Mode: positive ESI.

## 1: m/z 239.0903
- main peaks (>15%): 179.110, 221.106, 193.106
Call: Best ion formula, uncertain: C12H15O5+. This scan alone may not settle the call. Some main peaks are unassigned, so the spectrum may be mixed. Observed at 10.3 min.

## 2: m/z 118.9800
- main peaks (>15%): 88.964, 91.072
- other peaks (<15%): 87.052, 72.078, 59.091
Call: Reads as inorganic or metal-containing ion. This scan alone may not settle the call. Observed at 10.2 min.

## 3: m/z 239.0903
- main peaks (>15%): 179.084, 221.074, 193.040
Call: Best ion formula, uncertain: C12H15O5+. This scan alone may not settle the call. Some main peaks are unassigned, so the spectrum may be mixed. Observed at 10.2 min.

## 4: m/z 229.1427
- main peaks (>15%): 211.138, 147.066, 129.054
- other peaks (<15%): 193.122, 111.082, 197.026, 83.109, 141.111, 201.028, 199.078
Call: Best ion formula, uncertain: C12H21O4+. This scan alone may not settle the call. Some main peaks are unassigned, so the spectrum may be mixed. Observed at 10.2 min.

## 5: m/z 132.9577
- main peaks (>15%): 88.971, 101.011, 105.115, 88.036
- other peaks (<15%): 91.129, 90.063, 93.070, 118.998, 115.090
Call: Reads as inorganic or metal-containing ion. This scan alone may not settle the call. Observed at 10.2 min.

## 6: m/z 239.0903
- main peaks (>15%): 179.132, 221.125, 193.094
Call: Best ion formula, uncertain: C12H15O5+. This scan alone may not settle the call. Some main peaks are unassigned, so the spectrum may be mixed. Observed at 10.2 min.

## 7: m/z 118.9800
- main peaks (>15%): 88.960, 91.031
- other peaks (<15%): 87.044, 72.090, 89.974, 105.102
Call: Reads as inorganic or metal-containing ion. This scan alone may not settle the call. Observed at 10.2 min.

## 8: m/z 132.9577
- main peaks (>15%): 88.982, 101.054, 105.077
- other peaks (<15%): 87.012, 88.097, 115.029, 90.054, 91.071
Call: Reads as inorganic or metal-containing ion. This scan alone may not settle the call. Observed at 10.2 min.

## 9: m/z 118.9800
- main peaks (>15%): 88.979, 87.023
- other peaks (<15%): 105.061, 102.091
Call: Reads as inorganic or metal-containing ion. This scan alone may not settle the call. Observed at 10.2 min.

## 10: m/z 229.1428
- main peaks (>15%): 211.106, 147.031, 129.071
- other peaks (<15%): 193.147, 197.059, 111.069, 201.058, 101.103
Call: Best ion formula, uncertain: C12H21O4+. This scan alone may not settle the call. Some main peaks are unassigned, so the spectrum may be mixed. Observed at 10.2 min.

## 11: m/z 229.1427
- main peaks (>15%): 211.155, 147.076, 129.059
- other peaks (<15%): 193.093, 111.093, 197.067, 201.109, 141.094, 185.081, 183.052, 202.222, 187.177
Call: Best ion formula, uncertain: C12H21O4+. This scan alone may not settle the call. Some main peaks are unassigned, so the spectrum may be mixed. Observed at 10.2 min.

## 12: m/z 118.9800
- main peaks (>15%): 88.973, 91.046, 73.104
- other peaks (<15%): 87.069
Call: Reads as inorganic or metal-containing ion. This scan alone may not settle the call. Observed at 10.2 min.

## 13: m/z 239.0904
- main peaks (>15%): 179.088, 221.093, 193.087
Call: Best ion formula, uncertain: C12H15O5+. This scan alone may not settle the call. Some main peaks are unassigned, so the spectrum may be mixed. Observed at 10.2 min.

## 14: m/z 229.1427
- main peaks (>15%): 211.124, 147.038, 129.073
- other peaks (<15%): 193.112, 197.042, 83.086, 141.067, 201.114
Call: Best ion formula, uncertain: C12H21O4+. This scan alone may not settle the call. Some main peaks are unassigned, so the spectrum may be mixed. Observed at 10.2 min.

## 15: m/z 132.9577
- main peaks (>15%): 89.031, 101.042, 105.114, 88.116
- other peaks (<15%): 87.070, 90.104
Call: Reads as inorganic or metal-containing ion. This scan alone may not settle the call. Observed at 10.2 min.

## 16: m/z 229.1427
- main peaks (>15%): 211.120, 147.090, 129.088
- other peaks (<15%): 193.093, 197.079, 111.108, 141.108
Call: Best ion formula, uncertain: C12H21O4+. This scan alone may not settle the call. Some main peaks are unassigned, so the spectrum may be mixed. Observed at 10.2 min.

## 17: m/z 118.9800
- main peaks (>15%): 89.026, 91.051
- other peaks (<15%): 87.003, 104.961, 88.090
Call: Reads as inorganic or metal-containing ion. This scan alone may not settle the call. Observed at 10.2 min.

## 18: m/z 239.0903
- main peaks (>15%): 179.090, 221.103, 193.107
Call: Best ion formula, uncertain: C12H15O5+. This scan alone may not settle the call. Some main peaks are unassigned, so the spectrum may be mixed. Observed at 10.2 min.

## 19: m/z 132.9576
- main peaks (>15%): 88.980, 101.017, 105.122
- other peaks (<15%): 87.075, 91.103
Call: Reads as inorganic or metal-containing ion. This scan alone may not settle the call. Observed at 10.2 min.

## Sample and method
Organism: Homo sapiens
Instrument: LTQ Orbitrap Velos (Thermo Scientific)
Material: maternal plasma
Study: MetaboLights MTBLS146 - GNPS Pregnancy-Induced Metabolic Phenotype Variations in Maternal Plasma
Tags: Homo sapiens
Accession: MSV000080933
